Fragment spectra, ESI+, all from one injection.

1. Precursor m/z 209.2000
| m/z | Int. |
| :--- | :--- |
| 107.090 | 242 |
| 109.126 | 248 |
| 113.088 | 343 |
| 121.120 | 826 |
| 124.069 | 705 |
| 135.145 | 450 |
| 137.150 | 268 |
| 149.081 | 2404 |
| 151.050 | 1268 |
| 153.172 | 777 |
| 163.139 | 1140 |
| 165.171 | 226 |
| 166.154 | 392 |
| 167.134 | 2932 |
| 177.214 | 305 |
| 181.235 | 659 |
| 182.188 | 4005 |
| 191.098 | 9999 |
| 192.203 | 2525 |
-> No annotation. Observed at 453 s.

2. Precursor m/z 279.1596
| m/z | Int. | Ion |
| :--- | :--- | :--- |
| 95.086 | 524 | C7H11+ |
| 107.085 | 233 |  |
| 109.102 | 402 | C8H13+ |
| 111.044 | 221 |  |
| 121.101 | 294 |  |
| 123.118 | 214 |  |
| 123.854 | 214 |  |
| 135.117 | 289 |  |
| 137.097 | 439 | C9H13O+ |
| 149.024 | 9999 | C8H5O3+ |
| 151.016 | 234 |  |
| 151.112 | 248 |  |
| 181.027 | 1282 |  |
| 191.106 | 306 |  |
| 219.139 | 230 |  |
| 237.164 | 266 |  |
| 243.211 | 224 |  |
| 247.207 | 367 |  |
| 261.222 | 531 |  |
| 279.157 | 2304 |  |
-> Likely formula C16H22O4 ([M+H]+, ion C16H23O4+). Class: Benzene and substituted derivatives. Observed at 456 s.
Candidates for C16H22O4 [M+H]+, with the chance of each: 0.30 Dibutyl phthalate, CCCCOC(=O)c1ccccc1C(=O)OCCCC | 0.07 Diisobutyl phthalate, CC(C)COC(=O)c1ccccc1C(=O)OCC(C)C | 0.05 MEHP, CCCCC(CC)COC(=O)c1ccccc1C(=O)O | 0.58 something else

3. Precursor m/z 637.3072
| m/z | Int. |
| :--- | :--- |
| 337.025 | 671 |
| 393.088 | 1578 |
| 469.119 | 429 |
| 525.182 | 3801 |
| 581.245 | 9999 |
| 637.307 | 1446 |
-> Neutral losses: C4H8 to 581.245. Candidate ion formulas, none certain: C29H49O15+ (score 0.81, explains 92%). The first would be C29H48O15 as [M+H]+. Assuming C29H49O15+: peaks explained: 581.245 C25H41O15+, 525.182 C21H33O15+, 469.119 C17H25O15+, 393.088 C11H21O15+, 337.025 C7H13O15+. Observed at 501 s.

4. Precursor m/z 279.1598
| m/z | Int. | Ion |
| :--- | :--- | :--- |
| 107.086 | 332 |  |
| 109.065 | 280 |  |
| 109.101 | 359 |  |
| 123.080 | 319 |  |
| 123.117 | 371 |  |
| 137.097 | 224 |  |
| 137.133 | 223 |  |
| 149.024 | 9999 | C8H5O3+ |
| 149.133 | 221 |  |
| 151.075 | 235 |  |
| 177.129 | 252 |  |
| 191.106 | 389 |  |
| 191.146 | 322 |  |
| 219.102 | 202 |  |
| 221.116 | 351 |  |
| 241.864 | 214 |  |
| 261.112 | 359 |  |
| 261.148 | 277 |  |
| 261.184 | 290 |  |
| 261.222 | 364 |  |
| 279.158 | 2898 | C16H23O4+ precursor |
-> Likely formula C16H22O4 ([M+H]+, ion C16H23O4+). Class: Benzene and substituted derivatives. Observed at 535 s.
Candidates for C16H22O4 [M+H]+, with the chance of each: 0.30 Dibutyl phthalate, CCCCOC(=O)c1ccccc1C(=O)OCCCC | 0.07 Diisobutyl phthalate, CC(C)COC(=O)c1ccccc1C(=O)OCC(C)C | 0.05 MEHP, CCCCC(CC)COC(=O)c1ccccc1C(=O)O | 0.58 something else

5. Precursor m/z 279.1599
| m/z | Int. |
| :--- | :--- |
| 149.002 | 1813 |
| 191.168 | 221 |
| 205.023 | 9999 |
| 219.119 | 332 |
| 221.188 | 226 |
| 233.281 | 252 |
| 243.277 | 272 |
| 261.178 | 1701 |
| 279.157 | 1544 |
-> The ion is C16H23O4+. This scan alone may not settle the call. Some main peaks are unassigned, so the spectrum may be mixed. Observed at 545 s.

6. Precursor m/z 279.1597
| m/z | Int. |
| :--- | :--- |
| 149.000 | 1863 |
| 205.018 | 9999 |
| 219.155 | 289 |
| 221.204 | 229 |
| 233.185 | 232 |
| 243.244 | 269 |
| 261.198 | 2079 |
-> The ion is C16H23O4+. This scan alone may not settle the call. Some main peaks are unassigned, so the spectrum may be mixed. Observed at 499 s.

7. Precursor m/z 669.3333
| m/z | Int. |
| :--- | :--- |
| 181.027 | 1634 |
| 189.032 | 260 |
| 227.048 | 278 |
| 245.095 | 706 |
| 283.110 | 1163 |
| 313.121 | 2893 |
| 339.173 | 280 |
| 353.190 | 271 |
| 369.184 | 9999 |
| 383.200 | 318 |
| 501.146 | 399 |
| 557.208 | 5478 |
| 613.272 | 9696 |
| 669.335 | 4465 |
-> Neutral losses: C4H8 to 613.272. Candidate ion formulas, none certain: C34H55O9P2+ (score 0.20, explains 100%). Observed at 481 s.

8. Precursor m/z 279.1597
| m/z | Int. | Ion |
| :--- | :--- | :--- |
| 95.086 | 573 | C7H11+ |
| 107.086 | 299 |  |
| 109.101 | 609 | C8H13+ |
| 113.060 | 215 |  |
| 121.101 | 330 |  |
| 123.081 | 434 | C8H11O+ |
| 123.117 | 278 |  |
| 125.060 | 599 | C7H9O2+ |
| 133.101 | 218 |  |
| 137.097 | 209 |  |
| 139.112 | 311 |  |
| 149.024 | 9999 | C8H5O3+ |
| 151.075 | 200 |  |
| 191.106 | 202 |  |
| 218.109 | 203 |  |
| 219.138 | 250 |  |
| 243.211 | 341 |  |
| 261.111 | 201 |  |
| 261.148 | 382 |  |
| 261.222 | 576 |  |
| 279.157 | 2558 | C16H23O4+ precursor |
-> Likely formula C16H22O4 ([M+H]+, ion C16H23O4+). Class: Benzene and substituted derivatives. Observed at 498 s.
Candidates for C16H22O4 [M+H]+, with the chance of each: 0.30 Dibutyl phthalate, CCCCOC(=O)c1ccccc1C(=O)OCCCC | 0.07 Diisobutyl phthalate, CC(C)COC(=O)c1ccccc1C(=O)OCC(C)C | 0.05 MEHP, CCCCC(CC)COC(=O)c1ccccc1C(=O)O | 0.58 something else

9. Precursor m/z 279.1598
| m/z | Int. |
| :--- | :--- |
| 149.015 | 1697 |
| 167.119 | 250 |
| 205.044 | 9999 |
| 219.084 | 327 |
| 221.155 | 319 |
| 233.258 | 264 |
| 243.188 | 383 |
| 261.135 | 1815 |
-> The ion is C16H23O4+. This scan alone may not settle the call. Some main peaks are unassigned, so the spectrum may be mixed. Observed at 536 s.

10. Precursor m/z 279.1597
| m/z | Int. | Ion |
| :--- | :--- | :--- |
| 95.086 | 299 |  |
| 107.086 | 302 |  |
| 109.101 | 295 |  |
| 111.081 | 312 |  |
| 119.969 | 212 |  |
| 121.101 | 315 |  |
| 123.117 | 300 |  |
| 137.098 | 321 |  |
| 137.132 | 290 |  |
| 139.111 | 285 |  |
| 149.024 | 9999 | C8H5O3+ |
| 149.134 | 265 |  |
| 151.112 | 277 |  |
| 191.105 | 364 |  |
| 195.837 | 222 |  |
| 221.116 | 276 |  |
| 232.916 | 215 |  |
| 233.120 | 298 |  |
| 261.151 | 381 |  |
| 261.223 | 431 |  |
| 266.818 | 225 |  |
| 279.156 | 2427 |  |
-> Likely formula C16H22O4 ([M+H]+, ion C16H23O4+). Observed at 563 s.
Candidates for C16H22O4 [M+H]+, with the chance of each: 0.30 Dibutyl phthalate, CCCCOC(=O)c1ccccc1C(=O)OCCCC | 0.07 Diisobutyl phthalate, CC(C)COC(=O)c1ccccc1C(=O)OCC(C)C | 0.05 MEHP, CCCCC(CC)COC(=O)c1ccccc1C(=O)O | 0.58 something else

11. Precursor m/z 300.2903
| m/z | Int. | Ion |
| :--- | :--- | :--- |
| 95.086 | 1160 | C7H11+ |
| 97.101 | 333 |  |
| 109.102 | 859 | C8H13+ |
| 123.117 | 486 | C9H15+ |
| 137.133 | 271 |  |
| 239.238 | 955 | C16H31O+ (loss of C2H7NO) |
| 282.281 | 2827 | C18H36NO+ (loss of H2O) |
| 283.264 | 9369 | C18H35O2+ (loss of NH3) |
| 300.291 | 9999 | C18H38NO2+ precursor |
-> [M+H]+ of C18H37NO2; probably Palmitoylethanolamide, CCCCCCCCCCCCCCCC(=O)NCCO or a near isomer. Class: Organonitrogen compounds. Observed at 522 s.
Candidates for C18H37NO2 [M+H]+, with the chance of each: 0.74 Palmitoylethanolamide, CCCCCCCCCCCCCCCC(=O)NCCO | 0.04 2-aminoethyl hexadecanoate, CCCCCCCCCCCCCCCC(=O)OCCN | 0.22 something else

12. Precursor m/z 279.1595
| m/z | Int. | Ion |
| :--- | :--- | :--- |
| 93.071 | 254 |  |
| 95.085 | 691 | C7H11+ |
| 99.043 | 215 |  |
| 107.086 | 272 |  |
| 109.101 | 622 | C8H13+ |
| 117.902 | 223 |  |
| 121.102 | 438 | C9H13+ |
| 122.072 | 232 |  |
| 123.081 | 511 | C8H11O+ |
| 123.117 | 358 |  |
| 125.096 | 312 |  |
| 137.097 | 329 |  |
| 149.024 | 9999 | C8H5O3+ |
| 151.149 | 266 |  |
| 161.133 | 413 | C12H17+ |
| 163.113 | 261 |  |
| 177.128 | 294 |  |
| 191.067 | 217 |  |
| 191.106 | 290 |  |
| 261.149 | 520 | C16H21O3+ (loss of H2O) |
| 261.223 | 344 |  |
| 279.157 | 2025 | C16H23O4+ precursor |
-> Likely formula C16H22O4 ([M+H]+, ion C16H23O4+). Observed at 511 s.
Candidates for C16H22O4 [M+H]+, with the chance of each: 0.30 Dibutyl phthalate, CCCCOC(=O)c1ccccc1C(=O)OCCCC | 0.07 Diisobutyl phthalate, CC(C)COC(=O)c1ccccc1C(=O)OCC(C)C | 0.05 MEHP, CCCCC(CC)COC(=O)c1ccccc1C(=O)O | 0.58 something else

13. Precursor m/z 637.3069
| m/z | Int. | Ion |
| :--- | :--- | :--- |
| 337.025 | 649 | C11H15O8P2+ |
| 393.088 | 1576 | C15H23O8P2+ |
| 469.120 | 414 | C21H27O8P2+ |
| 525.182 | 3881 | C25H35O8P2+ |
| 581.245 | 9999 | C29H43O8P2+ (loss of C4H8) |
| 637.307 | 1225 | C33H51O8P2+ precursor |
-> Tentative composition C33H51O8P2+. This ion alone may not settle the call. Observed at 479 s.

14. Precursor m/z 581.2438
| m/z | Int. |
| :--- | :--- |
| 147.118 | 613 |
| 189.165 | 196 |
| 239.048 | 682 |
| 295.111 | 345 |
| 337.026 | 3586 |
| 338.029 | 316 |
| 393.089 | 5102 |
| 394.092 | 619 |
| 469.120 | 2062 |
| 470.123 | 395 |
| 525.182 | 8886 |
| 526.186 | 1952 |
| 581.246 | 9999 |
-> Neutral losses: C4H8 to 525.182. Small ions: 147.118 C11H15+. Observed at 465 s.

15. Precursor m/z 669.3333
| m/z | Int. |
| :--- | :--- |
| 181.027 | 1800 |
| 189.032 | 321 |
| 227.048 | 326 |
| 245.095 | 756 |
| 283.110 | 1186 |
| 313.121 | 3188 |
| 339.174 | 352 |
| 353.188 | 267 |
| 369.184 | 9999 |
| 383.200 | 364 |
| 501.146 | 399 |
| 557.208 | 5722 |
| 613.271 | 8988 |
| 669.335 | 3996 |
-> Neutral losses: C4H8 to 613.271. Candidate ion formulas, none certain: C34H55O9P2+ (score 0.20, explains 100%). Observed at 528 s.

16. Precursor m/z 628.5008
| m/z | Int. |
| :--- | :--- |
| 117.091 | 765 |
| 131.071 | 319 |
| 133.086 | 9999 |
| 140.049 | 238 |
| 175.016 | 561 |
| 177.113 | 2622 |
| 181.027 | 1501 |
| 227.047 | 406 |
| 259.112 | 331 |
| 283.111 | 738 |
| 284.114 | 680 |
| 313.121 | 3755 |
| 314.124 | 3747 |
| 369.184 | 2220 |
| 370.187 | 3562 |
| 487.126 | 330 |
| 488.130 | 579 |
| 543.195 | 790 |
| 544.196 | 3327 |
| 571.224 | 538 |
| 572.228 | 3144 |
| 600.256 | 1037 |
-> Likely formula C32H66O10 ([M+NH4]+, ion C32H70NO10+). Observed at 504 s.

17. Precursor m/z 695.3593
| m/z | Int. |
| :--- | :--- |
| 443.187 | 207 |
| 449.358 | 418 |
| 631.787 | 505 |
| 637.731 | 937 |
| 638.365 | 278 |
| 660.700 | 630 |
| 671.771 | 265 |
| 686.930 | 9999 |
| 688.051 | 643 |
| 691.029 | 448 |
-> Tentative composition C35H57N2O8P2+. This ion alone may not settle the call. Some main peaks are unassigned, so the spectrum may be mixed. Observed at 472 s.

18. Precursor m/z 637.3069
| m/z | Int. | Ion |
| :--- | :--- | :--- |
| 337.025 | 703 | C11H15O8P2+ |
| 393.088 | 1728 | C15H23O8P2+ |
| 469.120 | 413 | C21H27O8P2+ |
| 525.182 | 3874 | C25H35O8P2+ |
| 581.245 | 9999 | C29H43O8P2+ (loss of C4H8) |
| 637.308 | 1328 | C33H51O8P2+ precursor |
-> Tentative composition C33H51O8P2+. This ion alone may not settle the call. Observed at 490 s.

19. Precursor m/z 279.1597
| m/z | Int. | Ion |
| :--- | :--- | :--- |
| 95.086 | 427 | C7H11+ |
| 109.102 | 399 |  |
| 121.101 | 436 | C9H13+ |
| 123.117 | 237 |  |
| 137.096 | 352 |  |
| 149.024 | 9999 | C8H5O3+ |
| 163.148 | 217 |  |
| 191.106 | 388 |  |
| 191.144 | 210 |  |
| 203.184 | 204 |  |
| 221.117 | 240 |  |
| 233.151 | 248 |  |
| 243.140 | 314 |  |
| 261.145 | 288 |  |
| 261.220 | 431 |  |
| 279.157 | 2539 | C16H23O4+ precursor |
-> [M+H]+ of C16H22O4; a weak lead is Dibutyl phthalate, CCCCOC(=O)c1ccccc1C(=O)OCCCC or something close to it. Observed at 521 s.
Candidates for C16H22O4 [M+H]+, with the chance of each: 0.50 Dibutyl phthalate, CCCCOC(=O)c1ccccc1C(=O)OCCCC | 0.07 Diisobutyl phthalate, CC(C)COC(=O)c1ccccc1C(=O)OCC(C)C | 0.05 MEHP, CCCCC(CC)COC(=O)c1ccccc1C(=O)O | 0.38 something else

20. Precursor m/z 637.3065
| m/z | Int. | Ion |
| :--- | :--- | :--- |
| 337.026 | 941 | C11H15O8P2+ |
| 393.089 | 2115 | C15H23O8P2+ |
| 394.092 | 269 |  |
| 469.120 | 551 | C21H27O8P2+ |
| 525.182 | 4423 | C25H35O8P2+ |
| 526.186 | 994 |  |
| 581.246 | 9999 | C29H43O8P2+ (loss of C4H8) |
| 582.249 | 2771 |  |
| 637.308 | 1349 | C33H51O8P2+ precursor |
-> Tentative composition C33H51O8P2+. Observed at 462 s.
Candidates for C33H50O8P2 [M+H]+, with the chance of each: 0.47 CC(C)(C)c1ccc(OP2(=O)OCC3(CO2)COP(=O)(Oc2ccc(C(C)(C)C)cc2C(C)(C)C)OC3)c(C(C)(C)C)c1 | 0.53 something else

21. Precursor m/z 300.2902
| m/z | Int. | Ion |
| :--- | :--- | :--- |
| 95.086 | 1310 | C7H11+ |
| 97.101 | 330 |  |
| 109.101 | 785 | C8H13+ |
| 123.117 | 533 | C9H15+ |
| 137.133 | 279 |  |
| 239.238 | 1066 | C16H31O+ (loss of C2H7NO) |
| 282.280 | 2900 | C18H36NO+ (loss of H2O) |
| 283.264 | 9999 | C18H35O2+ (loss of NH3) |
| 300.291 | 9999 | C18H38NO2+ precursor |
-> [M+H]+ of C18H37NO2; probably Palmitoylethanolamide, CCCCCCCCCCCCCCCC(=O)NCCO or a near isomer. Observed at 531 s.
Candidates for C18H37NO2 [M+H]+, with the chance of each: 0.74 Palmitoylethanolamide, CCCCCCCCCCCCCCCC(=O)NCCO | 0.04 2-aminoethyl hexadecanoate, CCCCCCCCCCCCCCCC(=O)OCCN | 0.22 something else

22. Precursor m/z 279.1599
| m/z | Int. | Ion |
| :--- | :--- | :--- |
| 95.086 | 344 |  |
| 98.975 | 214 |  |
| 109.102 | 294 |  |
| 111.045 | 245 |  |
| 116.013 | 229 |  |
| 121.101 | 327 |  |
| 123.081 | 359 |  |
| 128.937 | 203 |  |
| 135.117 | 216 |  |
| 137.097 | 418 | C9H13O+ |
| 149.024 | 9999 | C8H5O3+ |
| 151.113 | 402 | C10H15O+ |
| 186.216 | 233 |  |
| 191.105 | 227 |  |
| 195.138 | 243 |  |
| 208.863 | 228 |  |
| 219.106 | 233 |  |
| 221.115 | 375 |  |
| 233.154 | 310 |  |
| 261.147 | 274 |  |
| 261.184 | 313 |  |
| 279.156 | 2236 |  |
-> Likely formula C16H22O4 ([M+H]+, ion C16H23O4+). Class: Benzene and substituted derivatives. Observed at 544 s.
Candidates for C16H22O4 [M+H]+, with the chance of each: 0.30 Dibutyl phthalate, CCCCOC(=O)c1ccccc1C(=O)OCCCC | 0.07 Diisobutyl phthalate, CC(C)COC(=O)c1ccccc1C(=O)OCC(C)C | 0.05 MEHP, CCCCC(CC)COC(=O)c1ccccc1C(=O)O | 0.58 something else

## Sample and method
Source: Homo sapiens
Instrument: LTQ Velos ETD
Sample: clinical group: reference population (no known metabolic disease); material: cerebrospinal fluid; method: lipidomics LC-MS/MS positive mode
Dataset: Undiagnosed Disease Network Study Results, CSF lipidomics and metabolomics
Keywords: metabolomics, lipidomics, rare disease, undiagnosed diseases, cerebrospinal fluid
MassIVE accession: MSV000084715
